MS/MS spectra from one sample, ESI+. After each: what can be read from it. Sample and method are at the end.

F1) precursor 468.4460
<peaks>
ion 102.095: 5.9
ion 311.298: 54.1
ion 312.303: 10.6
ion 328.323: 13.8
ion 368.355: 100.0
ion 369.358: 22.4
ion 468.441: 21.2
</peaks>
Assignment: Tentatively CCCCCCCCCCCCCCCCCC(=O)OCCN1C(C)(C)CC(O)CC1(C)C or a related isomer (C29H57NO3, [M+H]+). This scan alone may not settle the call. Confidence 0.57. It comes off at 8.8 min.
Peaks:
  311.298 = C20H39O2+
  328.323 = C20H42NO2+
  368.355 = C23H46NO2+
  468.441 = C29H58NO3+ precursor
Ranked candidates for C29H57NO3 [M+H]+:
  CCCCCCCCCCCCCCCCCC(=O)OCCN1C(C)(C)CC(O)CC1(C)C, p=0.57
  none of these, p=0.43

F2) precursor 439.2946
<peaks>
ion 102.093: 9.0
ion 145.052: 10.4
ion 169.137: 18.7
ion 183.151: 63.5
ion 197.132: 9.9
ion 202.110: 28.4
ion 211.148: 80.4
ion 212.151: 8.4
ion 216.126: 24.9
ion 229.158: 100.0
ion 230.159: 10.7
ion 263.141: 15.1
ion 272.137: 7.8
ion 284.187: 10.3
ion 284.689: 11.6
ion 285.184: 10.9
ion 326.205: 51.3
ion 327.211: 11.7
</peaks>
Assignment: Ion C22H39N4O5+, likely [M+H]+ of C22H38N4O5; structure open. This scan alone may not settle the call. Confidence 0.78. It comes off at 3.3 min.
Peaks:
  102.093 = C5H12NO+
  145.052 = C7H5N4+
  183.151 = C10H19N2O+
  202.110 = C9H16NO4+
  216.126 = C10H18NO4+
  263.141 = C14H19N2O3+
  284.187 = C15H26NO4+

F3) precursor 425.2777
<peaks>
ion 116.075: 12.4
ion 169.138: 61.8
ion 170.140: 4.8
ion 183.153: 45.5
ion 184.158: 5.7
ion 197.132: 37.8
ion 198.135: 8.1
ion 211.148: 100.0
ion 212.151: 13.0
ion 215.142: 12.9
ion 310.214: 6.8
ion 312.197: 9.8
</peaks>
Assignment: Ion C21H37N4O5+, likely [M+H]+ of C21H36N4O5; structure open. This scan alone may not settle the call. Confidence 0.89. It comes off at 2.8 min.
Peaks:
  197.132 = C15H17+
  211.148 = C16H19+
  310.214 = C16H28N3O3+
  312.197 = C20H26NO2+
Ranked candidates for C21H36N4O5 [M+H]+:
  CC(C)CC(N)C(=O)N1CCCC1C(=O)NC(C(=O)N1CCCC1C(=O)O)C(C)C (in silico), p=0.12
  CCC(C)C(N)C(=O)N1CCCC1C(=O)NC(C(=O)N1CCCC1C(=O)O)C(C)C (in silico), p=0.04
  none of these, p=0.84

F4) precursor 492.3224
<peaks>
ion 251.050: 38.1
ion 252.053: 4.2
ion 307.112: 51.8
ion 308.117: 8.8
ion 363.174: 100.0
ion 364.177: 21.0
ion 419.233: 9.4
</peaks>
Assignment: Tentatively bis(2,4-ditert-butylphenyl) hydrogen phosphate, CC(C)(C)c1ccc(OP(=O)(O)Oc2ccc(C(C)(C)C)cc2C(C)(C)C)c(C(C)(C)C)c1 (C28H43O4P, [M+NH4]+). Class: Organic phosphoric acids and derivatives. Confidence 0.63. It comes off at 9.2 min.
Peaks:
  307.112 = C16H20O4P+
  363.174 = C20H28O4P+
  419.233 = C24H36O4P+
Ranked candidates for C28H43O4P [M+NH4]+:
  bis(2,4-ditert-butylphenyl) hydrogen phosphate, CC(C)(C)c1ccc(OP(=O)(O)Oc2ccc(C(C)(C)C)cc2C(C)(C)C)c(C(C)(C)C)c1, p=0.63
  bis(2,6-ditert-butylphenyl) hydrogen phosphate, CC(C)(C)c1cccc(C(C)(C)C)c1OP(=O)(O)Oc1c(C(C)(C)C)cccc1C(C)(C)C, p=0.04
  bis(3,5-ditert-butylphenyl) hydrogen phosphate, CC(C)(C)c1cc(OP(=O)(O)Oc2cc(C(C)(C)C)cc(C(C)(C)C)c2)cc(C(C)(C)C)c1, p=0.03
  none of these, p=0.30

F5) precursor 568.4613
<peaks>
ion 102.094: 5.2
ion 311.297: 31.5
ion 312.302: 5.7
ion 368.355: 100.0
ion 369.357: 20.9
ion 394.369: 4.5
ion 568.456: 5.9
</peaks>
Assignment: Ion C33H62NO6+, likely [M+H]+ of C33H61NO6; structure open. Confidence 0.88. It comes off at 8.8 min.
Peaks:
  311.297 = C20H39O2+
  368.355 = C23H46NO2+
  394.369 = C25H48NO2+
  568.456 = C33H62NO6+ precursor
Ranked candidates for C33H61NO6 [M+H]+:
  CCCCCCCCCCCCCCCCCC(=O)OCCN1C(C)(C)CC(OC(=O)CCC(=O)O)CC1(C)C (in silico), p=0.22
  none of these, p=0.78

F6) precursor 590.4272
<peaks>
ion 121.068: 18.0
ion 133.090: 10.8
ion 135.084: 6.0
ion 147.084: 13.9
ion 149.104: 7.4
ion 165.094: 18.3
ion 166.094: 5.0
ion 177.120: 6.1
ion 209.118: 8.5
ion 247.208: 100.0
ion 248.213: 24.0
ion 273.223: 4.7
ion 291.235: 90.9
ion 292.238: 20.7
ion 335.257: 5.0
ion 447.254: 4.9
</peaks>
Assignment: Tentatively CCCCCCCCCc1ccc(OCCOCCOCCOCCOCCOCCOCCOCCO)cc1 (C31H56O9, [M+NH4]+). Confidence 0.64. It comes off at 7.6 min.
Peaks:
  209.118 = C12H17O3+
  247.208 = C17H27O+
  273.223 = C19H29O+
  291.235 = C19H31O2+
Ranked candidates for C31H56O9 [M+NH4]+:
  CCCCCCCCCc1ccc(OCCOCCOCCOCCOCCOCCOCCOCCO)cc1, p=0.64
  CCCCC(CCCC)c1ccc(OCCOCCOCCOCCOCCOCCOCCOCCO)cc1, p=0.03
  none of these, p=0.33

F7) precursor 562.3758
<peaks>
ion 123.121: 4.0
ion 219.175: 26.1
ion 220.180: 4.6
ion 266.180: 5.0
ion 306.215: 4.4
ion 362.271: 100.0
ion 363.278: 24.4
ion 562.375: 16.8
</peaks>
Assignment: Ion formula probably C32H52NO7+. Confidence 0.61. It comes off at 5.9 min.
Peaks:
  219.175 = C15H23O+
  362.271 = C22H36NO3+
  363.278 = C19H39O6+
  562.375 = C32H52NO7+ precursor
Ranked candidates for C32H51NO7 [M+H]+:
  CC(C)(C)c1cc(CCC(=O)OCCN2C(C)(C)CC(OC(=O)CCC(=O)O)CC2(C)C)cc(C(C)(C)C)c1O (in silico), p=0.19
  none of these, p=0.81

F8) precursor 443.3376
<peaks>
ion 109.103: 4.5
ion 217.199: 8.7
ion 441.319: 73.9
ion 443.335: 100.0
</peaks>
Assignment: Ion formula probably C25H47O6+. It comes off at 11.0 min.

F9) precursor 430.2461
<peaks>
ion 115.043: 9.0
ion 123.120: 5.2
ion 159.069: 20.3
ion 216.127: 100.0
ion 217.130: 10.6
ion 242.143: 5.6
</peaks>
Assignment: [M+H]+ of C21H35NO8, probably COC(=O)CCC(=O)OCCN1C(C)(C)CC(OC(=O)CCC(=O)OC)CC1(C)C. Confidence 0.78. It comes off at 3.2 min.
Peaks:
  216.127 = C10H18NO4+
Ranked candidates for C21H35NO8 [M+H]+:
  COC(=O)CCC(=O)OCCN1C(C)(C)CC(OC(=O)CCC(=O)OC)CC1(C)C, p=0.78
  none of these, p=0.22

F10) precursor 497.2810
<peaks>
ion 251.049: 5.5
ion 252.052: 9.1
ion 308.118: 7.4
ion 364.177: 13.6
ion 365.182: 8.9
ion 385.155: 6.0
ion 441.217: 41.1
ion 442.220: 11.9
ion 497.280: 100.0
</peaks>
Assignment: Tentatively bis(2,4-ditert-butylphenyl) hydrogen phosphate, CC(C)(C)c1ccc(OP(=O)(O)Oc2ccc(C(C)(C)C)cc2C(C)(C)C)c(C(C)(C)C)c1 (C28H43O4P, [M+Na]+). Another ion of the same compound would help confirm this. Confidence 0.52. It comes off at 9.0 min.
Peaks:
  385.155 = C20H27NaO4P+
  441.217 = C24H35NaO4P+
  497.280 = C28H43NaO4P+ precursor

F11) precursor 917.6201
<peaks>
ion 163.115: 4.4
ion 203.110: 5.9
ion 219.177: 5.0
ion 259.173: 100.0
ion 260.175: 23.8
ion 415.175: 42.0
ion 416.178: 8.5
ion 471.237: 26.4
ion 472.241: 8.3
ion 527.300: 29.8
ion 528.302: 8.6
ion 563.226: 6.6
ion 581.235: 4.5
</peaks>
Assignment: [M+H]+ of C56H84O10, probably CC(C)(C)c1cc(CCC(=O)OCC(CO)(COC(=O)CCc2cc(C(C)(C)C)c(O)c(C(C)(C)C)c2)COC(=O)CCc2cc(C(C)(C)C)c(O)c(C(C)(C)C)c2)cc(C(C)(C)C)c1O. Confidence 0.73. It comes off at 10.8 min.
Peaks:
  219.177 = C15H23O+ from *Cc1cc(C(C)(C)C)c(O)c(C(C)(C)C)c1
  259.173 = C17H23O2+
  527.300 = C31H43O7+
  563.226 = C32H35O9+
  581.235 = C32H37O10+
Ranked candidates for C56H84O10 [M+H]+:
  CC(C)(C)c1cc(CCC(=O)OCC(CO)(COC(=O)CCc2cc(C(C)(C)C)c(O)c(C(C)(C)C)c2)COC(=O)CCc2cc(C(C)(C)C)c(O)c(C(C)(C)C)c2)cc(C(C)(C)C)c1O, p=0.73
  none of these, p=0.27

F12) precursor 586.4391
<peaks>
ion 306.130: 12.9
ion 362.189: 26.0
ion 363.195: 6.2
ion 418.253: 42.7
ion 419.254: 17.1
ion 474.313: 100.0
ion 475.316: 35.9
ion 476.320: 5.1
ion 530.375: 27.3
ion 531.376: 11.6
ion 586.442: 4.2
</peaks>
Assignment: Ion C36H61NO3P+, likely [M+H]+ of C36H60NO3P; structure open. Confidence 0.83. It comes off at 11.8 min.
Peaks:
  362.189 = C20H29NO3P+
  418.253 = C24H37NO3P+
  474.313 = C28H45NO3P+
  530.375 = C32H53NO3P+
  586.442 = C36H61NO3P+ precursor
Ranked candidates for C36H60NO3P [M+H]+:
  CCCCN(CCCC)P(=O)(Oc1ccc(C(C)(C)C)cc1C(C)(C)C)Oc1ccc(C(C)(C)C)cc1C(C)(C)C (in silico), p=0.11
  CC(C)(C)c1cc(C(C)(C)C)c(OP(N)(=O)Oc2c(C(C)(C)C)cc(C(C)(C)C)cc2C(C)(C)C)c(C(C)(C)C)c1 (in silico), p=0.03
  none of these, p=0.86

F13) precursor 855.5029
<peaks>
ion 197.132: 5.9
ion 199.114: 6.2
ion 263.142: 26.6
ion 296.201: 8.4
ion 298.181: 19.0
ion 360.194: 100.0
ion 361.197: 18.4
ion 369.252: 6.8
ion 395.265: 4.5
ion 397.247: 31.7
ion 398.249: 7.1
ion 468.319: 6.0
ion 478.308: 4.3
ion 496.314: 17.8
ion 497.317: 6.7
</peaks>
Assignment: Ion C43H67N8O10+, likely [M+H]+ of C43H66N8O10; structure open. Confidence 0.72. It comes off at 3.8 min.
Peaks:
  197.132 = C15H17+
Ranked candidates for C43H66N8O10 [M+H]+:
  CC(C)C(NC(=O)C(NC(=O)C1CCCN1C(=O)C(N)C(C)O)C(C)C)C(=O)NC(C(=O)N1CCCC1C(=O)N1CCCC1C(=O)NC(Cc1ccccc1)C(=O)O)C(C)C, p=0.16
  none of these, p=0.84

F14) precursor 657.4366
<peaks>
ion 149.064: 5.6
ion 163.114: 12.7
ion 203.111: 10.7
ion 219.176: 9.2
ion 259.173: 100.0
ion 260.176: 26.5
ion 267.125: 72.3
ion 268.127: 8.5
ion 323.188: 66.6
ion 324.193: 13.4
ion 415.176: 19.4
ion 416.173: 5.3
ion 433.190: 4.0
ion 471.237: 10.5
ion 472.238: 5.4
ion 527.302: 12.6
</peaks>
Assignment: Ion C39H61O8+, likely [M+H]+ of C39H60O8; structure open. Confidence 0.78. It comes off at 9.1 min.
Peaks:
  163.114 = C11H15O+
  219.176 = C15H23O+
  259.173 = C17H23O2+
  267.125 = C14H19O5+
  323.188 = C18H27O5+
  415.176 = C23H27O7+
  433.190 = C23H29O8+
  471.237 = C27H35O7+
  527.302 = C31H43O7+
Ranked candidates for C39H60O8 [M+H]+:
  CC(C)(C)c1cc(CCC(=O)OCC(CO)(CO)COC(=O)CCc2cc(C(C)(C)C)c(O)c(C(C)(C)C)c2)cc(C(C)(C)C)c1O, p=0.45
  CC(C)(C)c1cc(CCC(=O)OCC(C)(COC(=O)CCc2cc(C(C)(C)C)c(O)c(C(C)(C)C)c2)C(O)O)cc(C(C)(C)C)c1O, p=0.06
  CC(C)(C)c1cc(CCC(=O)OCOCCCOCOC(=O)CCc2cc(C(C)(C)C)c(O)c(C(C)(C)C)c2)cc(C(C)(C)C)c1O, p=0.04
  none of these, p=0.45

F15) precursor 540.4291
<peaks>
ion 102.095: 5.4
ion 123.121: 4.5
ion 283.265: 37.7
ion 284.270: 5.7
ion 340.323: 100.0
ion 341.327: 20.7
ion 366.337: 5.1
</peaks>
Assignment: Ion C31H58NO6+, likely [M+H]+ of C31H57NO6; structure open. Confidence 0.81. It comes off at 8.1 min.
Peaks:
  283.265 = C18H35O2+
  340.323 = C21H42NO2+
  366.337 = C23H44NO2+
Ranked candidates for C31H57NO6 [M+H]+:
  CCCCCCCCCCCCCCCC(=O)OCCN1C(C)(C)CC(OC(=O)CCC(=O)O)CC1(C)C (in silico), p=0.23
  none of these, p=0.77

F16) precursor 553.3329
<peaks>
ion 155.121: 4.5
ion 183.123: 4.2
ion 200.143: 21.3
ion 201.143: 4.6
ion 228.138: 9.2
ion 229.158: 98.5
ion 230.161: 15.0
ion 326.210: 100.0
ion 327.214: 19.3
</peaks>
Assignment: Tentatively CCC(C)C(NC(=O)C(N)CC(N)=O)C(=O)N1CCCC1C(=O)N1CCCC1C(=O)NC(CC(C)C)C(=O)O or a related isomer (C26H44N6O7, [M+H]+). Confidence 0.51. It comes off at 3.1 min.
Peaks:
  183.123 = C8H15N4O+
  200.143 = C14H18N+
Ranked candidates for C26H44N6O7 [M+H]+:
  CCC(C)C(NC(=O)C(N)CC(N)=O)C(=O)N1CCCC1C(=O)N1CCCC1C(=O)NC(CC(C)C)C(=O)O, p=0.08
  CC(C)CC(NC(=O)C1CCCN1C(=O)C1CCCN1C(=O)C(NC(=O)C(N)CCC(N)=O)C(C)C)C(=O)O (in silico), p=0.07
  CCC(C)C(NC(=O)C1CCCN1C(=O)C1CCCN1C(=O)C(NC(=O)C(N)CC(N)=O)C(C)CC)C(=O)O (in silico), p=0.04
  none of these, p=0.81

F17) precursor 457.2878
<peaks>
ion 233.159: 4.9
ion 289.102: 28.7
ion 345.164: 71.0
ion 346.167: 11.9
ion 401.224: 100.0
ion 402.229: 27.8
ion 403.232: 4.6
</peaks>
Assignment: Ion formula probably C28H42O3P+. Confidence 0.71. It comes off at 9.9 min.
Peaks:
  289.102 = C16H18O3P+
  345.164 = C20H26O3P+
  401.224 = C24H34O3P+
Ranked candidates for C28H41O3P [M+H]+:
  CC(C)(C)c1cc(C(C)(C)C)c2op(O)oc3c(C(C)(C)C)cc(C(C)(C)C)cc3c2c1, p=0.27
  none of these, p=0.73

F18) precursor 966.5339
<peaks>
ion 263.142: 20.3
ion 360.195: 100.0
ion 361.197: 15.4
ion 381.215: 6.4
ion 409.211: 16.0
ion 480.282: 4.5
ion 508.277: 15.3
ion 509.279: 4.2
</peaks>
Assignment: Ion formula probably C48H72N9O12+. This scan alone may not settle the call. Confidence 0.72. It comes off at 4.1 min.

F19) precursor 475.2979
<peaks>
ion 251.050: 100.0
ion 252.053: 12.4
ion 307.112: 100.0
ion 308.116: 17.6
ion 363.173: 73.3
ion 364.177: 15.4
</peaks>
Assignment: Ion C28H44O4P+, likely [M+H]+ of C28H43O4P; structure open. Confidence 0.90. It comes off at 9.1 min.
Peaks:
  307.112 = C16H20O4P+
  363.173 = C20H28O4P+
Ranked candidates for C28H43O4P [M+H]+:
  bis(2,4-ditert-butylphenyl) hydrogen phosphate, CC(C)(C)c1ccc(OP(=O)(O)Oc2ccc(C(C)(C)C)cc2C(C)(C)C)c(C(C)(C)C)c1, p=0.30
  bis(2,6-ditert-butylphenyl) hydrogen phosphate, CC(C)(C)c1cccc(C(C)(C)C)c1OP(=O)(O)Oc1c(C(C)(C)C)cccc1C(C)(C)C, p=0.07
  CC(C)(C)CC(C)(C)c1ccc(OP(=O)(O)Oc2ccc(C(C)(C)CC(C)(C)C)cc2)cc1, p=0.04
  bis(3,5-ditert-butylphenyl) hydrogen phosphate, CC(C)(C)c1cc(OP(=O)(O)Oc2cc(C(C)(C)C)cc(C(C)(C)C)c2)cc(C(C)(C)C)c1, p=0.03
  none of these, p=0.56

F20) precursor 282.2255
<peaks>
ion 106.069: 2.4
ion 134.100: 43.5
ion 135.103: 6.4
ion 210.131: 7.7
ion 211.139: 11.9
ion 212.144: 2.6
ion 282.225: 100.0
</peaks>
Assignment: Ion formula probably C17H32NS+. Confidence 0.58. It comes off at 9.3 min.
Peaks:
  106.069 = C4H12NS+
  134.100 = C6H16NS+
  210.131 = C12H20NS+
  282.225 = C17H32NS+ precursor

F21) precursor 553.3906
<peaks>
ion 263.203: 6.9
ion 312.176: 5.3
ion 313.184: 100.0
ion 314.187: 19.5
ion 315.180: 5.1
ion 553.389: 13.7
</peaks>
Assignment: Ion C30H58NaO5S+, likely [M+Na]+ of C30H58O5S; structure open. Confidence 0.71. It comes off at 11.4 min.
Ranked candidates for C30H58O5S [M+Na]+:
  Didodecyl 3,3'-sulphinylbispropionate, CCCCCCCCCCCCOC(=O)CC[S+]([O-])CCC(=O)OCCCCCCCCCCCC, p=0.37
  none of these, p=0.63

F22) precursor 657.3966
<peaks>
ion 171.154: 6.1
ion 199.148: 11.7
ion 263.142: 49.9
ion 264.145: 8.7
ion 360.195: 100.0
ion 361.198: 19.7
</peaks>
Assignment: Likely CC(C)C(N)C(=O)NC(C(=O)NC(C(=O)N1CCCC1C(=O)N1CCCC1C(=O)NC(Cc1ccccc1)C(=O)O)C(C)C)C(C)C or a close isomer (C34H52N6O7, [M+H]+). Class: Polypeptides. Confidence 0.72. It comes off at 3.6 min.
Peaks:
  199.148 = C15H19+
Ranked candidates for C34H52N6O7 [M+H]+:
  CC(C)C(N)C(=O)NC(C(=O)NC(C(=O)N1CCCC1C(=O)N1CCCC1C(=O)NC(Cc1ccccc1)C(=O)O)C(C)C)C(C)C, p=0.72
  none of these, p=0.28

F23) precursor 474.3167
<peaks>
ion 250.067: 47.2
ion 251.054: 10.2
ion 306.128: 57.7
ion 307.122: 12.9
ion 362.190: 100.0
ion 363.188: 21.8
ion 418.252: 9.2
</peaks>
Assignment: Ion formula probably C28H45NO3P+. Class: Benzene and substituted derivatives. Confidence 0.72. It comes off at 9.6 min.
Peaks:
  306.128 = C16H21NO3P+
  362.190 = C20H29NO3P+
  418.252 = C24H37NO3P+
Ranked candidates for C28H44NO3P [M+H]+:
  CC(C)(C)c1ccc(OP(N)(=O)Oc2ccc(C(C)(C)C)cc2C(C)(C)C)c(C(C)(C)C)c1 (in silico), p=0.18
  none of these, p=0.82

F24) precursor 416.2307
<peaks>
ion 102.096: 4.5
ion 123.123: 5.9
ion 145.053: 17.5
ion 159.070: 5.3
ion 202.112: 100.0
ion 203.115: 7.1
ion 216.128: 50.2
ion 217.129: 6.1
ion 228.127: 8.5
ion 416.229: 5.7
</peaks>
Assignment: Ion formula C20H34NO8+; adduct and structure open. This scan alone may not settle the call. Much of the strong signal is not assigned to this ion. It comes off at 2.7 min.

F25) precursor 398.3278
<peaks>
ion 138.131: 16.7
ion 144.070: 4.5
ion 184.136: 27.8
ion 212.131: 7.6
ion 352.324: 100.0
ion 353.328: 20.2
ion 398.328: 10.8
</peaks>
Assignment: Ion formula probably C23H44NO4+. Confidence 0.75. It comes off at 7.3 min.
Peaks:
  184.136 = C10H18NO2+
  212.131 = C11H18NO3+
  352.324 = C22H42NO2+
  398.328 = C23H44NO4+ precursor

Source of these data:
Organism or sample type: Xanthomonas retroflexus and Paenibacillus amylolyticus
Mass spectrometer: microTOF LC
Preparation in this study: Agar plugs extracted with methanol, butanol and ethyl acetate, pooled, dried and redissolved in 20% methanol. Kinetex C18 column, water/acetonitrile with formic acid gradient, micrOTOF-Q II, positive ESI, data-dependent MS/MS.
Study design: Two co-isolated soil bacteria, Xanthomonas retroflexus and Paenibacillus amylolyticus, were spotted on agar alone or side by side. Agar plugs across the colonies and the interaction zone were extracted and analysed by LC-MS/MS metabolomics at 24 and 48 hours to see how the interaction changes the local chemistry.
Sample metadata: time: 24 h; extract: pooled methanol, butanol and ethyl acetate; treatment: co-culture interaction zone; medium: 50% tryptic soy agar
Dataset: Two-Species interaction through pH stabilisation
Tags: Metabolomics, Bacteria
Repository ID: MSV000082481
